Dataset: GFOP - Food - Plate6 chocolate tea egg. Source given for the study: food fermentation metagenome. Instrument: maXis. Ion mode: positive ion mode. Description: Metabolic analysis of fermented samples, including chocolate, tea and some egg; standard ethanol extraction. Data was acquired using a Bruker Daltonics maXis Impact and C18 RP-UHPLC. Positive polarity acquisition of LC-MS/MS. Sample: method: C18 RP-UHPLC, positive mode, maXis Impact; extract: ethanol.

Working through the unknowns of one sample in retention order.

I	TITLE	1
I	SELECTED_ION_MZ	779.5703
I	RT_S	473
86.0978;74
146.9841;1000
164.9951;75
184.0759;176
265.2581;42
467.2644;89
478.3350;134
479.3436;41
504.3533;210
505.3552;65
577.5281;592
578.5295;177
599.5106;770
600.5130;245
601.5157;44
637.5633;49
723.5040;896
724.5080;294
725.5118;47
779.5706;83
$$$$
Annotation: Mass differences fit C6H12O6 to 599.5106. Small ions: 86.0978 C5H12N+.

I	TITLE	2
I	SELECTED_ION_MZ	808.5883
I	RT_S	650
86.0977;66 (C5H12N+)
146.9832;824 (C2H5NaO4P+)
164.9931;54 (C2H7NaO5P+)
184.0752;397
465.2407;42 (C23H39NaO6P+)
603.5385;261
604.5435;112
625.5207;542
626.5250;233
627.5290;45
749.5142;595 (C41H75NaO8P+ loss of C3H9N)
750.5190;273
751.5192;71
808.5885;1000 (C44H84NNaO8P+ (precursor))
$$$$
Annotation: C44H84NNaO8P+; most likely C44H84NO8P as [M+Na]+. No structure assigned. (p = 0.70)

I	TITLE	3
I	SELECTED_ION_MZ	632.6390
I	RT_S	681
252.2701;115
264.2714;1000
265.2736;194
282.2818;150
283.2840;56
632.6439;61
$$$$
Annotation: Ion formula probably C42H82NO2+. Another ion of the same compound would help confirm this. Much of the strong signal is not assigned to this ion.

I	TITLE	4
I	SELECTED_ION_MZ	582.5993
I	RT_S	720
281.2986;243
282.2816;1000 (C18H36NO+)
283.2863;156
299.3062;454 (C18H39N2O+)
300.3161;78
537.5378;145 (C34H69N2O2+ loss of C2H7N)
538.5445;52
539.5458;59
$$$$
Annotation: [M+NH4]+ of C36H72N2O2; probably N-[2-(hexadecanoylamino)ethyl]octadecanamide, CCCCCCCCCCCCCCCCCC(=O)NCCNC(=O)CCCCCCCCCCCCCCC or a near isomer. (p = 0.71).
Structure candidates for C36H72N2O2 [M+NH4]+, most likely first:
N-[2-(hexadecanoylamino)ethyl]octadecanamide, CCCCCCCCCCCCCCCCCC(=O)NCCNC(=O)CCCCCCCCCCCCCCC, p=0.71
not listed, p=0.29

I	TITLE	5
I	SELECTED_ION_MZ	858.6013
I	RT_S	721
86.0990;63
146.9828;364 (C2H5NaO4P+)
164.9934;47 (C2H7NaO5P+)
184.0745;50
653.5495;194
654.5406;59
675.5355;780
676.5377;494
677.5383;130
790.5381;334 (C43H78NNaO8P+ loss of C5H8)
791.5469;171
792.5610;74 (C45H79NO8P+ loss of C3H7Na)
799.5263;1000 (C45H77NaO8P+ loss of C3H9N)
800.5280;457
801.5307;117
858.6016;927 (C48H86NNaO8P+ (precursor))
$$$$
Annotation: Likely the lipid PC 40:5 (C48H86NO8P, [M+Na]+). (p = 0.90)

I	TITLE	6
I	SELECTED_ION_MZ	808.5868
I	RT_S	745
86.0977;58 (C5H12N+)
146.9827;832 (C2H5NaO4P+)
164.9940;69
184.0741;66
465.2388;60 (C23H39NaO6P+)
603.5377;297
604.5417;124
625.5201;590
626.5234;282
627.5295;72
749.5142;664 (C41H75NaO8P+ loss of C3H9N)
750.5154;315
751.5193;79
808.5863;1000 (C44H84NNaO8P+ (precursor))
$$$$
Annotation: C44H84NNaO8P+; most likely C44H84NO8P as [M+Na]+. No structure assigned. Class: Glycerophospholipids. (p = 0.71)

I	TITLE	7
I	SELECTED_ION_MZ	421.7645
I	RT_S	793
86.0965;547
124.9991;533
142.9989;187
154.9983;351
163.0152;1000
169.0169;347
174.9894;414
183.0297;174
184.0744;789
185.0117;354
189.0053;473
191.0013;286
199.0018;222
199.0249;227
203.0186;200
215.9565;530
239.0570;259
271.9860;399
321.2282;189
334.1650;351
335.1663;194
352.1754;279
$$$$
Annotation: Small ions: 142.9989 C5H3O5+, 86.0965 C5H12N+.
